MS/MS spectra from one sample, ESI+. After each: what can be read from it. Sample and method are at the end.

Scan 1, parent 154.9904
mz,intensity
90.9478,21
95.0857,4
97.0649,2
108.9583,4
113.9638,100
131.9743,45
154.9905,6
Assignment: Likely inorganic or metal-containing ion. Observed at 2.1 min.

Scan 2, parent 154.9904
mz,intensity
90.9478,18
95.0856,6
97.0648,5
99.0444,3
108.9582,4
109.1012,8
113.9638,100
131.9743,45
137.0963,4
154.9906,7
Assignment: Reads as iron adduct ion (FeC4H7N2O+). Observed at 3.3 min.

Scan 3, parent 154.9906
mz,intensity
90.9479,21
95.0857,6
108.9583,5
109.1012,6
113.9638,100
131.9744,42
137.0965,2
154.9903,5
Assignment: Reads as iron adduct ion (FeC4H7N2O+). Observed at 3.8 min.

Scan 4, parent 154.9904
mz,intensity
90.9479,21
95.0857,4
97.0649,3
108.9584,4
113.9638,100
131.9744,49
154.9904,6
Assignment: Reads as iron adduct ion (FeC4H7N2O+). Observed at 2.6 min.

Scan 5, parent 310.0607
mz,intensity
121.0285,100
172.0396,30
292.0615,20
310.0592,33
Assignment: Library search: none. Formula: undetermined. Observed at 3.3 min.

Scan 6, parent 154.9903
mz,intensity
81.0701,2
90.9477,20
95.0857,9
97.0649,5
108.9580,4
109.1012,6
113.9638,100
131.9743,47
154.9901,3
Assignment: Reads as iron adduct ion (FeC4H7N2O+). Observed at 3.5 min.

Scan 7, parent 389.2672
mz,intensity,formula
111.0918,6,C6H11N2+
126.0916,4,
151.0866,3,
168.1135,16,C8H14N3O+
180.1138,4,C9H14N3O+
182.1294,3,
208.1452,3,
222.1604,99,C12H20N3O+
264.1825,6,C13H22N5O+
389.2670,100,C20H33N6O2+ (precursor)
Assignment: Ion formula probably C20H33N6O2+. Observed at 3.4 min.

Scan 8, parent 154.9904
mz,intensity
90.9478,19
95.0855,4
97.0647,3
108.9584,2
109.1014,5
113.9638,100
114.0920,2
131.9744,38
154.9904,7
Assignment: Reads as iron adduct ion (FeC4H7N2O+). Observed at 4.0 min.

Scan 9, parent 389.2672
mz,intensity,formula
111.0917,6,C6H11N2+
126.0915,3,
151.0866,3,
168.1131,16,C8H14N3O+
180.1134,4,
182.1290,6,C9H16N3O+
208.1447,4,
222.1603,100,C12H20N3O+
264.1830,7,C13H22N5O+
389.2667,100,C20H33N6O2+ (precursor)
Assignment: Ion formula probably C20H33N6O2+. Observed at 3.5 min.

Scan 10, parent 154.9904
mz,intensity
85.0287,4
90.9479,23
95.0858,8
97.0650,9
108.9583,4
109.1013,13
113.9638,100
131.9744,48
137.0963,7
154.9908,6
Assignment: Reads as iron adduct ion (FeC4H7N2O+). Observed at 3.2 min.

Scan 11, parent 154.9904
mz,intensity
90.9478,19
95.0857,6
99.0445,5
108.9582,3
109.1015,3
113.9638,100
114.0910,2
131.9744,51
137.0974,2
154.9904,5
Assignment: Reads as iron adduct ion (FeC4H7N2O+). Observed at 4.4 min.

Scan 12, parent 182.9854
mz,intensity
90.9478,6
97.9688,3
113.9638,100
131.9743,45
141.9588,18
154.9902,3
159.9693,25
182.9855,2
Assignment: Likely inorganic or metal-containing ion. Observed at 2.0 min.

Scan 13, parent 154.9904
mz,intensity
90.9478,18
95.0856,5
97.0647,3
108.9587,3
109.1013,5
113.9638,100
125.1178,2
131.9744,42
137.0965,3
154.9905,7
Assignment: Reads as iron adduct ion (FeC4H7N2O+). Observed at 4.3 min.

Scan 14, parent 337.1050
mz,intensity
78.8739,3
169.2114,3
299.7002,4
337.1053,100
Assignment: The ion is C15H22KO6+. This ion alone may not settle the call. Observed at 2.9 min.

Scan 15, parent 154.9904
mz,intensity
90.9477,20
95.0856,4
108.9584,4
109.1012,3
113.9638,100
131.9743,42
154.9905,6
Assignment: Reads as iron adduct ion (FeC4H7N2O+). Observed at 2.3 min.

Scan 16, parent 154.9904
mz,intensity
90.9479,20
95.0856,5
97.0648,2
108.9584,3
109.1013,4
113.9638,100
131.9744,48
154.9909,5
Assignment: Reads as iron adduct ion (FeC4H7N2O+). Observed at 2.8 min.

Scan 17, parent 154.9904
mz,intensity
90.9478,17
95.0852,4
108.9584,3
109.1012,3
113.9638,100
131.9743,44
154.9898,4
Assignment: Reads as iron adduct ion (FeC4H7N2O+). Observed at 2.4 min.

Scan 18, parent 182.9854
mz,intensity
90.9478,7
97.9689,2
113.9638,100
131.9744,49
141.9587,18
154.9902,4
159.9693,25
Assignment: Likely inorganic or metal-containing ion. Observed at 1.9 min.

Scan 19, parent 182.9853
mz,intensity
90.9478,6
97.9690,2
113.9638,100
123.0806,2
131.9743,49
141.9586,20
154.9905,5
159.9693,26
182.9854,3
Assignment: Likely inorganic or metal-containing ion. Observed at 2.4 min.

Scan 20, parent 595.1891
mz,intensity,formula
188.0708,100,C11H10NO2+
216.0666,34,C12H10NO3+
274.0854,29,
352.1339,69,C24H18NO2+
379.1205,38,C25H17NO3+•
380.1285,32,C25H18NO3+
441.1255,22,C29H17N2O3+
535.1649,30,C35H23N2O4+ (loss of C2H4O2)
563.1600,36,C36H23N2O5+ (loss of CH4O)
595.1865,73,C37H27N2O6+ (precursor)
Assignment: Likely formula C37H26N2O6 ([M+H]+, ion C37H27N2O6+). Observed at 4.3 min.

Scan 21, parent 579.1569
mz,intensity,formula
314.0824,13,C20H12NO3+
387.1129,18,C26H15N2O2+
389.1286,12,C26H17N2O2+
415.1082,100,C27H15N2O3+
429.1246,12,C28H17N2O3+
433.1209,29,
533.1497,81,C35H21N2O4+ (loss of CH2O2)
535.1655,10,C35H23N2O4+ (loss of CO2)
561.1445,50,C36H21N2O5+ (loss of H2O)
579.1550,33,C36H23N2O6+ (precursor)
Assignment: Ion formula probably C36H23N2O6+. Observed at 4.3 min.

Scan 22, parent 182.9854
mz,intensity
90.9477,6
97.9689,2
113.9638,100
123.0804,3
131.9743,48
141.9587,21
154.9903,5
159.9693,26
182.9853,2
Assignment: Likely inorganic or metal-containing ion. Observed at 2.2 min.

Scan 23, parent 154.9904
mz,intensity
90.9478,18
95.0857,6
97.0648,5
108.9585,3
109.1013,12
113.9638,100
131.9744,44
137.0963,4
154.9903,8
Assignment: Reads as iron adduct ion (FeC4H7N2O+). Observed at 3.6 min.

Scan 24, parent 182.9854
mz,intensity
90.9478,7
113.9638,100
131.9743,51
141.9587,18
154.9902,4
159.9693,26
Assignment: Likely inorganic or metal-containing ion. Observed at 2.0 min.

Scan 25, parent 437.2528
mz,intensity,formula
85.0286,28,C4H5O2+
107.0856,31,C8H11+
109.0649,100,C7H9O+
123.1168,15,C9H15+
135.0802,22,C9H11O+
145.1012,21,C11H13+
157.1013,37,C12H13+
159.1168,36,C12H15+
199.1487,19,C15H19+
201.1279,17,C14H17O+
Assignment: Likely formula C24H36O7 ([M+H]+, ion C24H37O7+). Observed at 3.7 min.

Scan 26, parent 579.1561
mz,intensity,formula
146.0238,5,
248.0712,5,C16H10NO2+
314.0812,20,C20H12NO3+
387.1132,14,C26H15N2O2+
405.1240,34,C26H17N2O3+
413.1278,5,C28H17N2O2+
433.1184,100,C27H17N2O4+
535.1660,7,C35H23N2O4+ (loss of CO2)
561.1450,4,C36H21N2O5+ (loss of H2O)
579.1575,7,C36H23N2O6+ (precursor)
Assignment: Ion formula probably C36H23N2O6+. Observed at 4.2 min.

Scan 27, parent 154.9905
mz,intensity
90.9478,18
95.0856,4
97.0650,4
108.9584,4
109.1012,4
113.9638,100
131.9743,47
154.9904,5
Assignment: Reads as iron adduct ion (FeC4H7N2O+). Observed at 3.0 min.

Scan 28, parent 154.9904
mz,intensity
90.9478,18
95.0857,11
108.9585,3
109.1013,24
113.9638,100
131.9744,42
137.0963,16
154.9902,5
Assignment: Reads as iron adduct ion (FeC4H7N2O+). Observed at 2.7 min.

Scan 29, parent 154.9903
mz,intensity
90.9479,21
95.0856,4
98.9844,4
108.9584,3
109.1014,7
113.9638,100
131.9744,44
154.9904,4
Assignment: Likely inorganic or metal-containing ion. Observed at 2.9 min.

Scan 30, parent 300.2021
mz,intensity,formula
89.0599,100,C4H9O2+
107.0703,3,
133.0860,59,C6H13O3+
177.1123,20,
195.1234,5,C8H19O5+
239.1488,3,
283.1756,58,C12H27O7+ (loss of NH3)
Assignment: Tentatively Hexaethylene glycol, OCCOCCOCCOCCOCCOCCO (C12H26O7, [M+NH4]+). Class: Organooxygen compounds. Observed at 1.8 min.
Possible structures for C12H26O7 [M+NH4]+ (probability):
  Hexaethylene glycol, OCCOCCOCCOCCOCCOCCO 0.67
  something else 0.33

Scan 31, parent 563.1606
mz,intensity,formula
121.0285,24,C7H5O2+
385.1335,15,C27H17N2O+
415.1440,15,C28H19N2O2+
479.1749,13,C33H23N2O2+ (loss of C3O3)
491.1776,14,C34H23N2O2+ (loss of C2O3)
507.1703,36,C34H23N2O3+ (loss of C2O2)
517.1543,12,C35H21N2O3+ (loss of CH2O2)
535.1660,90,C35H23N2O4+ (loss of CO)
545.1494,13,C36H21N2O4+ (loss of H2O)
563.1603,100,C36H23N2O5+ (precursor)
Assignment: Ion formula probably C36H23N2O5+. Observed at 4.2 min.

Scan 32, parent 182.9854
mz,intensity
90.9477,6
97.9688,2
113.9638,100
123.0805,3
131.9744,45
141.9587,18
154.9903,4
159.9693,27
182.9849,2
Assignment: Likely inorganic or metal-containing ion. Observed at 2.1 min.

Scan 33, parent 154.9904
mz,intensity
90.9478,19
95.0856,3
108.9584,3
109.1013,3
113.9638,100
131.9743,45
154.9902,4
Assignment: Reads as iron adduct ion (FeC4H7N2O+). Observed at 2.5 min.

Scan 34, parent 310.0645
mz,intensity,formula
121.0285,100,C7H5O2+
172.0395,31,C10H6NO2+
292.0608,20,
Assignment: Ion formula probably C16H12N3O2S+. Observed at 3.3 min.

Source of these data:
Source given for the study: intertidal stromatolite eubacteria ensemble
MS platform: Q Exactive
Study design: Stromatolite samples from an intertidal pool were profiled by LC-MS/MS for natural products. Four subsamples (flags) were extracted, and one bulk extract was separated into C18 flash chromatography fractions.
Preparation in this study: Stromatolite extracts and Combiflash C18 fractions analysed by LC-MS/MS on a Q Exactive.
Setting: intertidal pool
Dataset: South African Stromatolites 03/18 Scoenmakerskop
